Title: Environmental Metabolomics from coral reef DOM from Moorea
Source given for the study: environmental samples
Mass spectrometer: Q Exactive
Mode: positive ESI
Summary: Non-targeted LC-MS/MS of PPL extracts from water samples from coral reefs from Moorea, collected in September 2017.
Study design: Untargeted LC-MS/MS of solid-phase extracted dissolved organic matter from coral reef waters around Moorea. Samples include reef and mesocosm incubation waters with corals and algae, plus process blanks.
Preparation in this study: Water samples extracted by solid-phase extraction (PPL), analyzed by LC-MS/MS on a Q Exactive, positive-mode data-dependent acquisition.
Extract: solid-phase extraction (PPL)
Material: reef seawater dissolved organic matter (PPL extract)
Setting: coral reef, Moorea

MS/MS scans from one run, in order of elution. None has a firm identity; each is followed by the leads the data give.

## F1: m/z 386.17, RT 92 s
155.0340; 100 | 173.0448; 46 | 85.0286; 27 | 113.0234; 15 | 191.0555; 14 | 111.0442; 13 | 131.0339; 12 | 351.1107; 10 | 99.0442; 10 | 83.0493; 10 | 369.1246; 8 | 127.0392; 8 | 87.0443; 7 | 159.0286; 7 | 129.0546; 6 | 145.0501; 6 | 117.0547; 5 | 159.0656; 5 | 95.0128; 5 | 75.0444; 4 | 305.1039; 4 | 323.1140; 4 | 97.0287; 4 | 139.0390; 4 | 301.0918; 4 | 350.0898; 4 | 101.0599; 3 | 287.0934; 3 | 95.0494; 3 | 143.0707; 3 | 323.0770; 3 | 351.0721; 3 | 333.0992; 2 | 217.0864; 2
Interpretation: Low-mass fragments fit 173.0448 C7H9O5+, 155.0340 C7H7O4+, 145.0501 C6H9O4+, 131.0339 C5H7O4+, 129.0546 C6H9O3+, 127.0392 C6H7O3+, 117.0547 C5H9O3+, 113.0234 C5H5O3+, 111.0442 C6H7O2+, 99.0442 C5H7O2+, 87.0443 C4H7O2+, 85.0286 C4H5O2+, 83.0493 C5H7O+. No confident formula. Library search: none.

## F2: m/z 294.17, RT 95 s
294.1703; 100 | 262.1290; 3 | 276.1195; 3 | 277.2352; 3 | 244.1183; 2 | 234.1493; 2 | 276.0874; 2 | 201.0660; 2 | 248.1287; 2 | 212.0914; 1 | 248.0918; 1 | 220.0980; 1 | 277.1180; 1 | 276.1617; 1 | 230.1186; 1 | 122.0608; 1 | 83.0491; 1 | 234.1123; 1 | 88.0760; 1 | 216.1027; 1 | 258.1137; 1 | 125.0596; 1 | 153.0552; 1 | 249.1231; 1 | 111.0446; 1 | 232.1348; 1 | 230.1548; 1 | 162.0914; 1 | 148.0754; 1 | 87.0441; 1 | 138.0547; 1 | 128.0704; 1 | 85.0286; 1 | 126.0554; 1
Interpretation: Low-mass fragments fit 153.0552 C8H9O3+, 148.0754 C9H10NO+, 138.0547 C7H8NO2+, 128.0704 C6H10NO2+, 126.0554 C6H8NO2+, 125.0596 C7H9O2+, 111.0446 C6H7O2+, 88.0760 C4H10NO+, 87.0441 C4H7O2+, 85.0286 C4H5O2+, 83.0491 C5H7O+. No confident formula. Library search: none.

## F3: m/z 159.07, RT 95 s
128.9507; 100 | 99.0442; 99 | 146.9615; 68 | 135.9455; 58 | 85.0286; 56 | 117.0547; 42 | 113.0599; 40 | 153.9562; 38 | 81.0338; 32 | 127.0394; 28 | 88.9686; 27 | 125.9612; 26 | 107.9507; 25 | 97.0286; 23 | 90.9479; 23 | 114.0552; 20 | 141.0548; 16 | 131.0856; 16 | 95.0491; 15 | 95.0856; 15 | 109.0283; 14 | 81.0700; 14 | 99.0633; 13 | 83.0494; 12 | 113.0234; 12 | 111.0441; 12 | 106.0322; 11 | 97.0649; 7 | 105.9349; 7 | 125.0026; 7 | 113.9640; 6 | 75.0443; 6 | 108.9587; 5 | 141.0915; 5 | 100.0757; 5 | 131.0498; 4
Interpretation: Likely inorganic or metal-containing ion. This scan alone may not settle the call. (p = 0.78)

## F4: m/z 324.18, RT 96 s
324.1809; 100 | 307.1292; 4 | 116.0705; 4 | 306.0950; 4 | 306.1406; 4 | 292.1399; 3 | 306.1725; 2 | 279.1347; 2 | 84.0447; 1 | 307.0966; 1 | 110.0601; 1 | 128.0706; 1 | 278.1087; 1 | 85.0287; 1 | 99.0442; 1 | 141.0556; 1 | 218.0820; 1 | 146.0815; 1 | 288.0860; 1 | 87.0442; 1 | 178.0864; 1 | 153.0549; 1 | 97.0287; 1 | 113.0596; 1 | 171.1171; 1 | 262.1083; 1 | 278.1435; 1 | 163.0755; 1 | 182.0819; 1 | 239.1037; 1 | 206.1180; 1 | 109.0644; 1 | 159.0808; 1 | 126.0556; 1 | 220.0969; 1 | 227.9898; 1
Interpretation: Low-mass fragments fit 171.1171 C13H15+, 153.0549 C8H9O3+, 146.0815 C6H12NO3+, 128.0706 C6H10NO2+, 126.0556 C6H8NO2+, 116.0705 C5H10NO2+, 113.0596 C6H9O2+, 110.0601 C6H8NO+, 99.0442 C5H7O2+, 97.0287 C5H5O2+, 87.0442 C4H7O2+, 85.0287 C4H5O2+, 84.0447 C4H6NO+. Commonly read as 84.0447 (glutamate or glutamine fragment), though other structures fit. No confident formula. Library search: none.

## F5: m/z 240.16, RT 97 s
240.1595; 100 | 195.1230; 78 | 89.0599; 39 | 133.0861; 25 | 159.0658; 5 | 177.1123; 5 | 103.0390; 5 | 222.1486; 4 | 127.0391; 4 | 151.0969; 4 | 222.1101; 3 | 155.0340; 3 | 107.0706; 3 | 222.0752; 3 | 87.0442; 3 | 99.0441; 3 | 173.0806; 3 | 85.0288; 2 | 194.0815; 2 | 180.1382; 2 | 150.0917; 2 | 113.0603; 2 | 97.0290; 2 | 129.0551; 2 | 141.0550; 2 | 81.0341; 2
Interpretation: Low-mass fragments fit 133.0861 C6H13O3+, 127.0391 C6H7O3+, 103.0390 C4H7O3+, 89.0599 C4H9O2+. Commonly read as 133.0861 (polyethylene glycol unit), 89.0599 (polyethylene glycol unit), though other structures fit. No confident formula. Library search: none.

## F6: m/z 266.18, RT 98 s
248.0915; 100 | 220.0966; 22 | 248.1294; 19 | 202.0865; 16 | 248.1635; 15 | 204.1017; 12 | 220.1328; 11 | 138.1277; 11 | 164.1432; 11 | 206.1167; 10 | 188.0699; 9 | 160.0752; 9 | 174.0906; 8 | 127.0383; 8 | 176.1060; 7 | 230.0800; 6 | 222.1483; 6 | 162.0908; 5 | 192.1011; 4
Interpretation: No confident formula. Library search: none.

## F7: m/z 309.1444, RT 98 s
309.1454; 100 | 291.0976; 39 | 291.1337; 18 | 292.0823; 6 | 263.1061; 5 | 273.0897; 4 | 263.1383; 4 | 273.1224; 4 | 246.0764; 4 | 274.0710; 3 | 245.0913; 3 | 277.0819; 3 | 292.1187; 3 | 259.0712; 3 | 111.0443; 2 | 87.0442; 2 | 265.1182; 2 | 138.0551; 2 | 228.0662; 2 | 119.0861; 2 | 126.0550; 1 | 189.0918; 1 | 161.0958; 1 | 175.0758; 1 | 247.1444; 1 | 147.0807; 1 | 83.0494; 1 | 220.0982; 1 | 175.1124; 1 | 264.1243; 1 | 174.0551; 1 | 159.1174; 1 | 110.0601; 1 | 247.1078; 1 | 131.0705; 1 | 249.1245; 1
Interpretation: Low-mass fragments fit 138.0551 C7H8NO2+, 119.0861 C9H11+, 111.0443 C6H7O2+, 87.0442 C4H7O2+. No confident formula. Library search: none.

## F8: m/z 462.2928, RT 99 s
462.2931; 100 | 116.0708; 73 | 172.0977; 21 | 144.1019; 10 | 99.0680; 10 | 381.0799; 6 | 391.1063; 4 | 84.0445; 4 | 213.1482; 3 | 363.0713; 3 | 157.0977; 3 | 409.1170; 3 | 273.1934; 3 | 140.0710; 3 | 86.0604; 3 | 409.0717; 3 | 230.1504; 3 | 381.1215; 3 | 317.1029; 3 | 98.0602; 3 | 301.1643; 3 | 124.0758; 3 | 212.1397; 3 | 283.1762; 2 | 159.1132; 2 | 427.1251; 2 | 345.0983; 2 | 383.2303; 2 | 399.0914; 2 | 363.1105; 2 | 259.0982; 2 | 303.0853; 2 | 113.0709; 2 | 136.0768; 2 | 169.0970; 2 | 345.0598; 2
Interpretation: Low-mass fragments fit 144.1019 C7H14NO2+, 116.0708 C5H10NO2+. No confident formula. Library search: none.

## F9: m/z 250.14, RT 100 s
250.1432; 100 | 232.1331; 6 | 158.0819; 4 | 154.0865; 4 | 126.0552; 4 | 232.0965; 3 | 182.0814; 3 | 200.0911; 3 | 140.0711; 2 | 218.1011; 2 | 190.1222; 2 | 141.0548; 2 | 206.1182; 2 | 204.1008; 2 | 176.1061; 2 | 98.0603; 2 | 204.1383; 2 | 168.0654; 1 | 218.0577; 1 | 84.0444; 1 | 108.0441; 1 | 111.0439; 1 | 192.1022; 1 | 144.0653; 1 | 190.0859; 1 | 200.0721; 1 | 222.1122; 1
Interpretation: Low-mass fragments fit 158.0819 C7H12NO3+, 154.0865 C8H12NO2+, 144.0653 C6H10NO3+, 141.0548 C7H9O3+, 140.0711 C7H10NO2+, 126.0552 C6H8NO2+, 111.0439 C6H7O2+, 98.0603 C5H8NO+, 84.0444 C4H6NO+. Commonly read as 84.0444 (glutamate or glutamine fragment), though other structures fit. No confident formula. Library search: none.

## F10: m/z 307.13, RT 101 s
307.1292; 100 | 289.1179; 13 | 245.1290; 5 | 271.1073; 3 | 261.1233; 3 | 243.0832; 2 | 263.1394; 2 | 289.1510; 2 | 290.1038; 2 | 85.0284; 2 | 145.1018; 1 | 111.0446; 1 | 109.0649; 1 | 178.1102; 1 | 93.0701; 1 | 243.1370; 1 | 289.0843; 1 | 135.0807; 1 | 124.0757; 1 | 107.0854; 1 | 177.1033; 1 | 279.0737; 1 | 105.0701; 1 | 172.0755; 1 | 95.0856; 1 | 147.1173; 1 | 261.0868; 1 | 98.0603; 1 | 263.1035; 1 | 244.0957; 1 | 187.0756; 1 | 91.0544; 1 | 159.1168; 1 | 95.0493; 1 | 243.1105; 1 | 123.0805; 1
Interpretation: Low-mass fragments fit 147.1173 C11H15+, 145.1018 C11H13+, 135.0807 C9H11O+, 124.0757 C7H10NO+, 111.0446 C6H7O2+, 109.0649 C7H9O+, 107.0854 C8H11+, 105.0701 C8H9+, 98.0603 C5H8NO+, 95.0856 C7H11+, 93.0701 C7H9+, 91.0544 C7H7+, 85.0284 C4H5O2+. No confident formula. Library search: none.

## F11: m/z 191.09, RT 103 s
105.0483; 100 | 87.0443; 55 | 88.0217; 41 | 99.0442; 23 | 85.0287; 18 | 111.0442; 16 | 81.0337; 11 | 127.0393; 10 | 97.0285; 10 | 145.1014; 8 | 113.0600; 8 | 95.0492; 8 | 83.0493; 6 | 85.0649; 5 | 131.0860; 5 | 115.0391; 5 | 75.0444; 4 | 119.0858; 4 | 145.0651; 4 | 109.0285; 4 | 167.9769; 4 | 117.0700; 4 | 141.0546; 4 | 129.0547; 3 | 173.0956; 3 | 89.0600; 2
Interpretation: Low-mass fragments fit 145.1014 C11H13+, 131.0860 C10H11+, 115.0391 C5H7O3+, 113.0600 C6H9O2+, 99.0442 C5H7O2+, 87.0443 C4H7O2+, 85.0649 C5H9O+, 85.0287 C4H5O2+, 83.0493 C5H7O+. No confident formula. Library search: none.

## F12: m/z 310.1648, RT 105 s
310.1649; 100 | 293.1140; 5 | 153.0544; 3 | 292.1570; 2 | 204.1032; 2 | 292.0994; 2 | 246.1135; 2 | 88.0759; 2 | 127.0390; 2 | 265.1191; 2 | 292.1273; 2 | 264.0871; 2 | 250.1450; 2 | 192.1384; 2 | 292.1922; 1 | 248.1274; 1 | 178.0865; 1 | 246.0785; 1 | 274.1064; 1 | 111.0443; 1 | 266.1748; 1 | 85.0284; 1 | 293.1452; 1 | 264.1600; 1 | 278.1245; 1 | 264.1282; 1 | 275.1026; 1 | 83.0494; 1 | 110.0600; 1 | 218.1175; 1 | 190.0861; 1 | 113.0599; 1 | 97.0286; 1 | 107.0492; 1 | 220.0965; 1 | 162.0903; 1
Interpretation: Low-mass fragments fit 153.0544 C8H9O3+, 127.0390 C6H7O3+, 113.0599 C6H9O2+, 111.0443 C6H7O2+, 110.0600 C6H8NO+, 107.0492 C7H7O+, 97.0286 C5H5O2+, 88.0759 C4H10NO+, 85.0284 C4H5O2+, 83.0494 C5H7O+. No confident formula. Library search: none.

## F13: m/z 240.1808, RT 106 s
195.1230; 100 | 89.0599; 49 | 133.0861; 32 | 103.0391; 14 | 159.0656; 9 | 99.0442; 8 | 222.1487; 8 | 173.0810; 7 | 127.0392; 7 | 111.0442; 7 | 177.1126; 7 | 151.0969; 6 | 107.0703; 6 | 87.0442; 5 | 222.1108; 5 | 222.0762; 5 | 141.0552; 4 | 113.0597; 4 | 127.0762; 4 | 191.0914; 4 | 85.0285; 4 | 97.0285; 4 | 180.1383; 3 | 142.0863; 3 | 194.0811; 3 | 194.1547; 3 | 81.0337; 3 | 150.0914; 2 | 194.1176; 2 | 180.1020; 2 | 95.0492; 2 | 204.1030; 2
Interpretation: Low-mass fragments fit 151.0969 C6H15O4+, 107.0703 C4H11O3+. No confident formula. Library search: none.

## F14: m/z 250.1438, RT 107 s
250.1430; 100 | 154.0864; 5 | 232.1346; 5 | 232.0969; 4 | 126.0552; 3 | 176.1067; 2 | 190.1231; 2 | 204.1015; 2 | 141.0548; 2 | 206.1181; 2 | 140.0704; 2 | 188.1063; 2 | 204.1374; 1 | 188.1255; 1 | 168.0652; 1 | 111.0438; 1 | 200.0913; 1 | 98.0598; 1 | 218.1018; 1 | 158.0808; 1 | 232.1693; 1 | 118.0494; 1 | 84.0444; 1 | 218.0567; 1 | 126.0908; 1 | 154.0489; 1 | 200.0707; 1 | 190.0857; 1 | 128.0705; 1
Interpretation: Low-mass fragments fit 154.0864 C8H12NO2+, 141.0548 C7H9O3+, 140.0704 C7H10NO2+, 128.0705 C6H10NO2+, 126.0552 C6H8NO2+, 111.0438 C6H7O2+, 98.0598 C5H8NO+, 84.0444 C4H6NO+. Commonly read as 84.0444 (glutamate or glutamine fragment), though other structures fit. No confident formula. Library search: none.

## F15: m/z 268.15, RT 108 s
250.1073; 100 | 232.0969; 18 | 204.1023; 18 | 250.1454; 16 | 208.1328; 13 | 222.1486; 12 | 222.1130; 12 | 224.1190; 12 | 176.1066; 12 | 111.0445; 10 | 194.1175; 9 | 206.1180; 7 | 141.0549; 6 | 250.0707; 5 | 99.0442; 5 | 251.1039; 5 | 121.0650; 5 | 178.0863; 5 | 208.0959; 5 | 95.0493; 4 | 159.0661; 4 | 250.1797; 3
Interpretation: No confident formula. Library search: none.

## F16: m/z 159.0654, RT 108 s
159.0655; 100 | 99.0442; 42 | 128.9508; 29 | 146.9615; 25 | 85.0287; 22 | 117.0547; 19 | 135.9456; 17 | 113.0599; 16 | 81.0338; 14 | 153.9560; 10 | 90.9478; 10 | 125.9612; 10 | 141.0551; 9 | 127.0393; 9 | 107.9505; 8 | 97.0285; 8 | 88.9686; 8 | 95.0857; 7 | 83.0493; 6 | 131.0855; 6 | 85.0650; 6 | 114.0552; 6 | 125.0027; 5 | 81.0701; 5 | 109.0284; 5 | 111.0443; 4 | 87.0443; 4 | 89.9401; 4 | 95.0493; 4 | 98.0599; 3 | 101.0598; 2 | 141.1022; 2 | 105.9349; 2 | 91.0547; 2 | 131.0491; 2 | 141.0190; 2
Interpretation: Low-mass fragments fit 141.0551 C7H9O3+, 127.0393 C6H7O3+, 117.0547 C5H9O3+, 114.0552 C5H8NO2+, 113.0599 C6H9O2+, 111.0443 C6H7O2+, 101.0598 C5H9O2+, 99.0442 C5H7O2+, 98.0599 C5H8NO+, 97.0285 C5H5O2+, 95.0493 C6H7O+, 87.0443 C4H7O2+, 85.0650 C5H9O+, 85.0287 C4H5O2+, 83.0493 C5H7O+, 81.0701 C6H9+, 81.0338 C5H5O+. No confident formula. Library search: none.
